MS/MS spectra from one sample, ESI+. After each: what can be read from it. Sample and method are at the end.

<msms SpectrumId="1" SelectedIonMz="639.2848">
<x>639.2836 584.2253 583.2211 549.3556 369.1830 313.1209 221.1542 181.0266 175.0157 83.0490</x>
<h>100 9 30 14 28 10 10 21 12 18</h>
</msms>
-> Mass differences fit C4H8 to 583.2211. No formula scored well. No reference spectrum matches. Retention time: 17.5 min.

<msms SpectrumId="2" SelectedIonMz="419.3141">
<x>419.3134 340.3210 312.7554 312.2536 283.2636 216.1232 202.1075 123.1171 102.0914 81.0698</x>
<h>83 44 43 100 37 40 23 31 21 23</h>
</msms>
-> By mass alone: 123.1171 C9H15+, 102.0914 C5H12NO+, 81.0698 C6H9+. No formula scored well. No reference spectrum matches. Retention time: 16.6 min.

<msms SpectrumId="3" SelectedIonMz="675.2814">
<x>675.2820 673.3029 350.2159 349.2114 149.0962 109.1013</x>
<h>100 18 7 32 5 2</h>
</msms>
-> By mass alone: 149.0962 C10H13O+, 109.1013 C8H13+. No formula scored well. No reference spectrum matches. Retention time: 18.4 min.

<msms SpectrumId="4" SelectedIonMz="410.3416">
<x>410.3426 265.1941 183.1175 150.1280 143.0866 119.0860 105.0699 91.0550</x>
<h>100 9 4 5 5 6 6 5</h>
<annotation>"precursor" "" "C14H15+" "C10H16N+" "C11H11+" "C9H11+" "C8H9+" "C7H7+"</annotation>
</msms>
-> Best ion formula, uncertain: C28H44NO+. Confidence 0.81. Retention time: 14.7 min.
Candidates, with the chance of each: CCc1ccc(C(O)(CCCN(CC(C)C)CC(C)C)c2ccc(CC)cc2)cc1 as [M+H]+ (0.11); CCCCNCCCCCC1=CC2CC(O)C(C=CCCc3cccc(C)c3)C2C1 as [M+H]+ (0.08); CC1CCC2(C)C(C1)C(=O)CC1C3CCC4C(CN5CC(C)CCC5C4(C)O)C3CC12 as [M+H-H2O]+ (0.07); other (0.74)

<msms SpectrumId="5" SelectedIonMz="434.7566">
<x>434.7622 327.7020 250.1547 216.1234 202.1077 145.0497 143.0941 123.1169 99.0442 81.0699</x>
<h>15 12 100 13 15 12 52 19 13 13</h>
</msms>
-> By mass alone: 123.1169 C9H15+, 99.0442 C5H7O2+, 81.0699 C6H9+. No formula scored well. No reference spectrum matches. Retention time: 11.7 min.

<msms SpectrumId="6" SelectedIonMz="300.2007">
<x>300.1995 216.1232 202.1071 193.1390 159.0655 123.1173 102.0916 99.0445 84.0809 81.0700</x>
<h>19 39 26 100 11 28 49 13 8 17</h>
<annotation>"precursor" "C10H18NO4+ (loss of C2H12O3)" "C9H16NO4+ (loss of C3H14O3)" "" "C7H11O4+" "C9H15+" "" "C5H7O2+" "" "C6H9+"</annotation>
</msms>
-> Best ion formula, uncertain: C12H30NO7+. The call may need more than this one scan. Confidence 0.59. Retention time: 6.9 min.

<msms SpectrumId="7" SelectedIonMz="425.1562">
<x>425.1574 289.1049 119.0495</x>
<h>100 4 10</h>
<annotation>"precursor" "C14H18NaO5+" "C8H7O+"</annotation>
</msms>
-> Ion C22H26NaO7+, likely [M+Na]+ of C22H26O7; structure open. Class: Benzene and substituted derivatives. Confidence 0.85. Retention time: 13.0 min.

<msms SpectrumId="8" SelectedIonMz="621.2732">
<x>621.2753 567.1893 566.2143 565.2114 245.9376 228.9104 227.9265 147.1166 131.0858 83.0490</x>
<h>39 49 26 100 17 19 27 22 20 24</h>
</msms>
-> Mass differences fit C4H8 to 565.2114. By mass alone: 147.1166 C11H15+, 131.0858 C10H11+. No formula scored well. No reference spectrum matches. Retention time: 17.4 min.

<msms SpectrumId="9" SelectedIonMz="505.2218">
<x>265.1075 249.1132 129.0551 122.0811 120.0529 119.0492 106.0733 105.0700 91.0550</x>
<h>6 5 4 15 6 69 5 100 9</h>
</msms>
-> By mass alone: 122.0811 C4H12NO3+, 105.0700 C8H9+, 91.0550 C7H7+. Formula candidates: C22H37N2O9S+ 0.35. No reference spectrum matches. Retention time: 13.0 min.

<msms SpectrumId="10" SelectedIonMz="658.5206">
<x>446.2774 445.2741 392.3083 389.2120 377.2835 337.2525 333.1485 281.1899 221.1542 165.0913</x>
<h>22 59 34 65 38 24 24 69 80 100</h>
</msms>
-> Formula candidates: C44H68NO3+ 0.40. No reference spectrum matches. Retention time: 24.2 min.

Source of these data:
Sample origin: Pseudo-nitzschia multistriata
Instrument: Bruker Daltonics maXis series
Sample: material: cell pellet endo-metabolites; medium: artificial sea water
Title: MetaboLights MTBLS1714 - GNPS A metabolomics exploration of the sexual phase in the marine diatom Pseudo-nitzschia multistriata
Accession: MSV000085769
